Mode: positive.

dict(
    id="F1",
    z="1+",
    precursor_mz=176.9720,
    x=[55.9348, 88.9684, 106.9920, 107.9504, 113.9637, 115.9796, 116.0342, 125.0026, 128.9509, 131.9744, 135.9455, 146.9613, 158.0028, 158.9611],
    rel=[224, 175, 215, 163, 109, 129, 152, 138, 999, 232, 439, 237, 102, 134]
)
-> Reads as inorganic or metal-containing ion. RT = 54 s

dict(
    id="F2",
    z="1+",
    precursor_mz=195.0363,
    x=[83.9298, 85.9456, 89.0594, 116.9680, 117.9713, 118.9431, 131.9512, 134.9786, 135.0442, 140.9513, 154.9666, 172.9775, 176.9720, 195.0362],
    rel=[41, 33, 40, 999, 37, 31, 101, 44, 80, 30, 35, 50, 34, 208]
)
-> Reads as inorganic or metal-containing ion. RT = 56 s

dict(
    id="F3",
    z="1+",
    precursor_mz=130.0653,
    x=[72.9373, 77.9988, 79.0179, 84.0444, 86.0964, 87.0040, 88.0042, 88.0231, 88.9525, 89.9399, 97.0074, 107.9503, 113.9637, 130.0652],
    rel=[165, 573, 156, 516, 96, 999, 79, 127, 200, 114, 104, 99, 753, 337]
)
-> Ion formula probably C9H8N+. May be an in-source fragment. Much of the strong signal is not assigned to this ion. RT = 65 s

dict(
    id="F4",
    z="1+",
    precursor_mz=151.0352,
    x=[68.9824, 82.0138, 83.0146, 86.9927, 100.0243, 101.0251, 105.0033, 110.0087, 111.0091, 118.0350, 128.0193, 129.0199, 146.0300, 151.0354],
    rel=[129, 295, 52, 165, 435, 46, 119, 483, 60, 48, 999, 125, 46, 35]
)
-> Reads as magnesium adduct ion (MgC5H7N2O2+). RT = 64 s

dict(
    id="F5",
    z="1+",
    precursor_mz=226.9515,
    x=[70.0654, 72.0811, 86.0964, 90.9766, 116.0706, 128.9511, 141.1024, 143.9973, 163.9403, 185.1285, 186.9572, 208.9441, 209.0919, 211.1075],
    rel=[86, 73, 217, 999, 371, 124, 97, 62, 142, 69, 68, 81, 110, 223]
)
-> Reads as salt cluster ion (C3HO4F3Na3+). RT = 56 s

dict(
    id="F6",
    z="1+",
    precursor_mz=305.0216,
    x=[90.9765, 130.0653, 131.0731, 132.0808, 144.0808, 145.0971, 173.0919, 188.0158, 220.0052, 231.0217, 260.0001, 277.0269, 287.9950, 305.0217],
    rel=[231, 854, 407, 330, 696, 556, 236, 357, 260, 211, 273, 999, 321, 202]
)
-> Reads as iron adduct ion (FeC12H13N2O4+). RT = 62 s

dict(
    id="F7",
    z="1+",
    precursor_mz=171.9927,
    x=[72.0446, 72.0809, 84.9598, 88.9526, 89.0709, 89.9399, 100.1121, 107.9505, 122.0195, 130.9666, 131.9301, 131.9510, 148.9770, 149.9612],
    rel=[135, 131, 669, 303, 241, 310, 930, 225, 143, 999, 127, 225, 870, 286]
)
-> Reads as inorganic or metal-containing ion. RT = 60 s

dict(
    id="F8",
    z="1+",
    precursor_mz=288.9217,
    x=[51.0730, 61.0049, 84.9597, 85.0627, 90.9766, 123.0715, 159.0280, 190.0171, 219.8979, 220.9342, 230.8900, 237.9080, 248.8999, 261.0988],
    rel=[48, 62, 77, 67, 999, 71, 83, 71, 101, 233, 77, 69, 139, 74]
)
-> Reads as inorganic or metal-containing ion. RT = 59 s

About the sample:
Organism or sample type: Mus sp.
Acquired on: Q Exactive
Material: small intestine lumen contents
Dataset: Mice GI lumen contents
